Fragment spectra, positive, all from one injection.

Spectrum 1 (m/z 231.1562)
mz[213.149] = 100 "C12H21O3+ loss of H2O"
mz[167.144] = 15 "C11H19O+ loss of CH2O2 + H2O"
mz[149.131] = 11
mz[195.131] = 8
mz[133.100] = 7
mz[129.055] = 6 "C6H9O3+ loss of C6H14O"
mz[159.116] = 6 "C12H15+ loss of H8O4"
mz[171.109] = 6
mz[173.013] = 6
mz[143.955] = 6
mz[195.113] = 4
mz[121.101] = 4 "C9H13+ loss of C3H10O4"
mz[132.109] = 4
mz[189.995] = 4
Assignment: Ion formula probably C12H23O4+. Another ion of the same compound would help confirm this. RT 1006 s.

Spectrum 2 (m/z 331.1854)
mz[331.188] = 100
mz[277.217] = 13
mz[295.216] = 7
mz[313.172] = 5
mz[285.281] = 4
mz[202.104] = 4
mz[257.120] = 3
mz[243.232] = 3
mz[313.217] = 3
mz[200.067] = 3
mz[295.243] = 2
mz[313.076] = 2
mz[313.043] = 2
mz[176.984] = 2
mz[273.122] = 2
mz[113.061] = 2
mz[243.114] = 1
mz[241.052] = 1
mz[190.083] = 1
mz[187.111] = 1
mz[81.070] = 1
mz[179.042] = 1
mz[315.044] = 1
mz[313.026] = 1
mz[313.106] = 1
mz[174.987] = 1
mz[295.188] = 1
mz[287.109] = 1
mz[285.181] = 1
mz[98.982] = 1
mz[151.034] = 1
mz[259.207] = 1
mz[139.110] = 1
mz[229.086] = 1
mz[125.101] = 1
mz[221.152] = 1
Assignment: Ion formula C18H28NaO4+; adduct and structure open. Another ion of the same compound would help confirm this. RT 1006 s.

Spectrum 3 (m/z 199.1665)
mz[111.117] = 100 "C8H15+ loss of C4H8O2"
mz[199.169] = 40 "precursor"
mz[69.072] = 26
mz[140.957] = 15
mz[163.149] = 14 "C12H19+ loss of 2 H2O"
mz[129.026] = 10
mz[71.051] = 9
mz[157.977] = 7
mz[157.070] = 7
mz[57.071] = 5 "C4H9+ loss of C8H14O2"
mz[181.166] = 5
mz[171.088] = 5
mz[143.015] = 4
mz[141.041] = 4
Assignment: Ion formula C12H23O2+; adduct and structure open. A better scan would help confirm this. RT 1007 s.

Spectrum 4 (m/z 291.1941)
mz[273.257] = 100
mz[291.193] = 99 "precursor"
mz[273.185] = 53 "C18H25O2+ loss of H2O"
mz[149.134] = 32 "C11H17+ loss of C7H10O3"
mz[135.117] = 32 "C10H15+ loss of C8H12O3"
mz[123.117] = 31 "C9H15+ loss of C9H12O3"
mz[95.085] = 25 "C7H11+ loss of C11H16O3"
mz[163.149] = 25 "C12H19+ loss of C6H8O3"
mz[109.102] = 25 "C8H13+ loss of C10H14O3"
mz[137.133] = 21 "C10H17+ loss of C8H10O3"
mz[153.124] = 20
mz[177.164] = 18 "C13H21+ loss of C5H6O3"
mz[151.146] = 16
mz[203.179] = 15 "C15H23+ loss of C3H4O3"
mz[217.198] = 15 "C16H25+ loss of C2H2O3"
mz[147.118] = 15 "C11H15+ loss of C7H12O3"
mz[191.182] = 14 "C14H23+ loss of C4H4O3"
mz[107.089] = 13
mz[245.152] = 11 "C16H21O2+ loss of C2H6O"
mz[139.111] = 11 "C9H15O+ loss of C9H12O2"
mz[121.100] = 11 "C9H13+ loss of C9H14O3"
mz[81.071] = 9 "C6H9+"
mz[119.083] = 9
mz[167.144] = 8 "C11H19O+ loss of C7H8O2"
mz[263.209] = 8
mz[175.148] = 8 "C13H19+ loss of C5H8O3"
mz[189.175] = 8
mz[245.196] = 8
mz[273.215] = 8
mz[221.192] = 8 "C15H25O+ loss of C3H2O2"
mz[133.102] = 8 "C10H13+ loss of C8H14O3"
mz[235.204] = 7 "C16H27O+ loss of C2O2"
mz[69.072] = 7 "C5H9+"
mz[189.164] = 7 "C14H21+ loss of C4H6O3"
mz[111.118] = 7 "C8H15+ loss of C10H12O3"
mz[93.073] = 7
Assignment: Ion formula C18H27O3+; adduct and structure open. RT 1008 s.

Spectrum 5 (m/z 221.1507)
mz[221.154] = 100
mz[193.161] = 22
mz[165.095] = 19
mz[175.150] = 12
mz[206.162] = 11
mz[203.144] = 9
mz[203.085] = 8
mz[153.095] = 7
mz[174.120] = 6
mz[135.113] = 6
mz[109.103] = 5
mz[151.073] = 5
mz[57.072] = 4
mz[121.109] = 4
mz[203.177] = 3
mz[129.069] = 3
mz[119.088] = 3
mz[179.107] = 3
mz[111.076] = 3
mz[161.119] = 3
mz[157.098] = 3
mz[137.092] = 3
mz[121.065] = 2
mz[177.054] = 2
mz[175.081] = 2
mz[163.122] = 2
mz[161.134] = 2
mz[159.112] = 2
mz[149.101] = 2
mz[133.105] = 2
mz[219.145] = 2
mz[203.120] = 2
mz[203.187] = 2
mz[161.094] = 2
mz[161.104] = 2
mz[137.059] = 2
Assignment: Ion formula C14H21O2+; adduct and structure open. A better scan would help confirm this. RT 1010 s.

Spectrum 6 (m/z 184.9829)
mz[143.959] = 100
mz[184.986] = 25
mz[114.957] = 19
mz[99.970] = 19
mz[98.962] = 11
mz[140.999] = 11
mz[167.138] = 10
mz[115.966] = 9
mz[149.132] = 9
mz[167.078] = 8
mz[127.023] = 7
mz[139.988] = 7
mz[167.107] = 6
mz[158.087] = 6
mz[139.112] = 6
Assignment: Likely inorganic or metal-containing ion. RT 1011 s.

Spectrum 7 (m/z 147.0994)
mz[89.061] = 100 "C4H9O2+ loss of C3H6O"
mz[61.030] = 28
Assignment: Ion formula probably C7H15O3+. RT 1013 s.

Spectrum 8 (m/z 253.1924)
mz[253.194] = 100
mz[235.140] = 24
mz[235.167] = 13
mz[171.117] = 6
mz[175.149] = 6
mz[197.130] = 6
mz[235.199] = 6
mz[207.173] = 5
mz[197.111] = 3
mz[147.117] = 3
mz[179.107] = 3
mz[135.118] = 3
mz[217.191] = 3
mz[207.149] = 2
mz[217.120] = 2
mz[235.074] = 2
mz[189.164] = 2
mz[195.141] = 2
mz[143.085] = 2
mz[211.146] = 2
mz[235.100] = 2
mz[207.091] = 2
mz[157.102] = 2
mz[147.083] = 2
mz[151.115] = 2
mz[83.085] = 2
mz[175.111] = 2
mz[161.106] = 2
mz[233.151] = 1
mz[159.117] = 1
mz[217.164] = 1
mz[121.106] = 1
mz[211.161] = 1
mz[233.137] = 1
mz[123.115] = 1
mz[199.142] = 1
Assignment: Precursor loses C4H8 to 197.130, C6H6 to 175.149. Fragments with one fitting formula: 135.118 C10H15+, 83.085 C6H11+. RT 1015 s.

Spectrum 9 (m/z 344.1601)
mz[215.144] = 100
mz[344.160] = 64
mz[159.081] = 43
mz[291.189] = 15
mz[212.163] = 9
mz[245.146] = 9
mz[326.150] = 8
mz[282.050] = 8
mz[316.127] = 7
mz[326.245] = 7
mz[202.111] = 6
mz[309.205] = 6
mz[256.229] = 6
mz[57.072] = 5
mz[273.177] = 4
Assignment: Formula candidates: C18H22N3O4+ (score 0.32, explains 55%); C16H27NO5P+ (score 0.10, explains 54%). RT 1016 s.

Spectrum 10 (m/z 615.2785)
mz[615.285] = 100 "precursor"
mz[144.103] = 87 "C7H14NO2+"
mz[385.222] = 58
mz[540.240] = 35 "C33H34NO6+ loss of CH5N3O"
mz[172.097] = 32 "C8H14NO3+"
mz[540.267] = 31
mz[515.256] = 30
mz[328.207] = 21
mz[324.134] = 15 "C18H18N3O3+"
mz[515.273] = 15
mz[454.166] = 11
mz[351.202] = 11 "C17H27N4O4+"
mz[583.247] = 9
mz[357.226] = 9
mz[149.099] = 8
mz[475.240] = 6
mz[583.288] = 5
mz[498.220] = 4 "C33H28N3O2+ loss of CH11NO5"
mz[458.201] = 4
mz[444.182] = 4
Assignment: Ion formula probably C34H39N4O7+. RT 1018 s.

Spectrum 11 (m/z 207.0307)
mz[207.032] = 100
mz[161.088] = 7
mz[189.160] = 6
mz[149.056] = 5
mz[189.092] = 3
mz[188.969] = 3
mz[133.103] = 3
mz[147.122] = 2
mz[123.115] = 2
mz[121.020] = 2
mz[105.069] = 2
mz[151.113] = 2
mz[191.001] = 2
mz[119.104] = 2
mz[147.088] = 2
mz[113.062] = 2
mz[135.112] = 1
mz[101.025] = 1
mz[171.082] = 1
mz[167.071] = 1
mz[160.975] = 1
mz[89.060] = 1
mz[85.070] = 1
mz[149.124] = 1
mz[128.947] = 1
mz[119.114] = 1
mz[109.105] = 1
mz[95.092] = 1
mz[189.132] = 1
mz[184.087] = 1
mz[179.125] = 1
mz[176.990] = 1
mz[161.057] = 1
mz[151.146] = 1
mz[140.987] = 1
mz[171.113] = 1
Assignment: Fragments with one fitting formula: 89.060 C4H9O2+. RT 1019 s.

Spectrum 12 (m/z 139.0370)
mz[139.041] = 100 "precursor"
mz[121.030] = 20 "C7H5O2+ loss of H2O"
mz[95.048] = 4 "C6H7O+ loss of CO2"
mz[83.085] = 3
mz[121.095] = 2
mz[95.056] = 2
Assignment: Ion C7H7O3+, likely [M+H]+ of C7H6O3; structure open. A better scan would help confirm this. RT 1020 s.
Chance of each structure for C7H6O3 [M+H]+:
- 4-Hydroxybenzoic acid, O=C(O)c1ccc(O)cc1 (0.21)
- 3-oxocyclohexa-1,4-diene-1-carboxylic acid, O=C1C=CCC(C(=O)O)=C1 (0.09)
- Salicylic acid, O=C(O)c1ccccc1O (0.07)
- other (0.63)

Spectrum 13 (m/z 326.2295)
mz[308.223] = 100 "C18H30NO3+ loss of H2O"
mz[290.213] = 19 "C18H28NO2+ loss of 2 H2O"
mz[279.127] = 13
mz[262.223] = 6
mz[155.029] = 5
mz[272.197] = 4
Assignment: Ion formula probably C18H32NO4+. Another ion of the same compound would help confirm this. RT 1021 s.

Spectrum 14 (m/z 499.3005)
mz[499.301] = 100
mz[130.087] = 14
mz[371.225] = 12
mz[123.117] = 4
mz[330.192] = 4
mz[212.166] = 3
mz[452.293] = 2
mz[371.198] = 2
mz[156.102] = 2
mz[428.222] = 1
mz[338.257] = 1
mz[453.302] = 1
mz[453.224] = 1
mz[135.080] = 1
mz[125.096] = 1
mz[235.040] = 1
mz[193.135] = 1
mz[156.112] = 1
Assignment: Formula candidates: C25H43N2O8+ (score 0.08, explains 88%). RT 1021 s.

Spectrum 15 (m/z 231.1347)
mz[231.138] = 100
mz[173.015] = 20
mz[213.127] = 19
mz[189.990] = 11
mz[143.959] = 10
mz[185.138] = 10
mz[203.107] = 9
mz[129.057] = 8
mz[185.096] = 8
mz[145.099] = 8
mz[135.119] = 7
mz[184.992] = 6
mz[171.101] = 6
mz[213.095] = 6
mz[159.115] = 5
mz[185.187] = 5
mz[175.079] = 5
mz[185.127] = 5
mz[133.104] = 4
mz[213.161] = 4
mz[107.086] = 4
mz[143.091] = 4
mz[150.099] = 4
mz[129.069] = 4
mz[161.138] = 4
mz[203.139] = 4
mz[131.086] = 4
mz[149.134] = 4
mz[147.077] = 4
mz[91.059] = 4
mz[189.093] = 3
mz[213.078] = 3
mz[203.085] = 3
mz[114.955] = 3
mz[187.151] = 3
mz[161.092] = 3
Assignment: Ion formula probably C15H19O2+. RT 1022 s.

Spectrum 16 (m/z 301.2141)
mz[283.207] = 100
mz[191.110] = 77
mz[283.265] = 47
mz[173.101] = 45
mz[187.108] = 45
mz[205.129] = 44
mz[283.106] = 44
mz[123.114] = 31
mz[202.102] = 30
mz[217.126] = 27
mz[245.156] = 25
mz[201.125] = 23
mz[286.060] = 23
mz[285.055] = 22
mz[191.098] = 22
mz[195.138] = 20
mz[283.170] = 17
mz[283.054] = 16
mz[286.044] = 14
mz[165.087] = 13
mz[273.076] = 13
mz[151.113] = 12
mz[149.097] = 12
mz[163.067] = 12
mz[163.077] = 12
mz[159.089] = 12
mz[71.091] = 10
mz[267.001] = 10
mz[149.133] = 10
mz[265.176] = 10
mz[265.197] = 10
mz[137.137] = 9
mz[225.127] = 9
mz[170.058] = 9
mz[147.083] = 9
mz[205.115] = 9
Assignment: Ion formula probably C20H29O2+. RT 1023 s.

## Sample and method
MS platform: TripleTOF 5600
Treatment: 1 M NaCl (optimal)
Run type: medium control
Method: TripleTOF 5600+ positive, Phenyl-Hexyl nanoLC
Material: culture medium
Data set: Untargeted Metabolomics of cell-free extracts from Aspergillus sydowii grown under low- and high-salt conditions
